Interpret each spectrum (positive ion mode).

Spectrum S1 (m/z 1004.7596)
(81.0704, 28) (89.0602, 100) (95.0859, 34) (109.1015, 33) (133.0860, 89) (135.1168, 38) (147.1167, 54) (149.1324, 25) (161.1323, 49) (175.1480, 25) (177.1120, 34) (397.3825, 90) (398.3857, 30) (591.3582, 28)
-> Fragments with one fitting formula: 161.1323 C12H17+, 149.1324 C11H17+, 147.1167 C11H15+, 135.1168 C10H15+, 133.0860 C6H13O3+, 109.1015 C8H13+, 95.0859 C7H11+, 89.0602 C4H9O2+, 81.0704 C6H9+. Commonly read as 133.0860 (polyethylene glycol unit), 89.0602 (polyethylene glycol unit), though other structures fit. Retention time: 458 s.

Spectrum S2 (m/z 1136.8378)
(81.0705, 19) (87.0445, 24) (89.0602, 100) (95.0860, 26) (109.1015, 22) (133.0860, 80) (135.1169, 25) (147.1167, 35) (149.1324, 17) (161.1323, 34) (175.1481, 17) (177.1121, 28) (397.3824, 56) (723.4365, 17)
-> Fragments with one fitting formula: 161.1323 C12H17+, 149.1324 C11H17+, 147.1167 C11H15+, 135.1169 C10H15+, 133.0860 C6H13O3+, 109.1015 C8H13+, 95.0860 C7H11+, 89.0602 C4H9O2+, 87.0445 C4H7O2+, 81.0705 C6H9+. Commonly read as 133.0860 (polyethylene glycol unit), 89.0602 (polyethylene glycol unit), though other structures fit. Retention time: 458 s.

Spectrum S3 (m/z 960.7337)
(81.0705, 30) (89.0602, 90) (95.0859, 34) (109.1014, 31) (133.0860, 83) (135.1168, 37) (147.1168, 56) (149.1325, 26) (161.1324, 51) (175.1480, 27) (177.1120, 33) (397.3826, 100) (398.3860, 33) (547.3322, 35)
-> Fragments with one fitting formula: 161.1324 C12H17+, 149.1325 C11H17+, 147.1168 C11H15+, 135.1168 C10H15+, 133.0860 C6H13O3+, 109.1014 C8H13+, 95.0859 C7H11+, 89.0602 C4H9O2+, 81.0705 C6H9+. Commonly read as 133.0860 (polyethylene glycol unit), 89.0602 (polyethylene glycol unit), though other structures fit. Retention time: 459 s.

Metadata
Listed for the study as a whole: Homo sapiens, environmental samples
Acquired on: Orbitrap (Q-Exactive)
Preparation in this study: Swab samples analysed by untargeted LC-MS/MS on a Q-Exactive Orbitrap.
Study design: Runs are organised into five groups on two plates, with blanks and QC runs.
Material: swab
MassIVE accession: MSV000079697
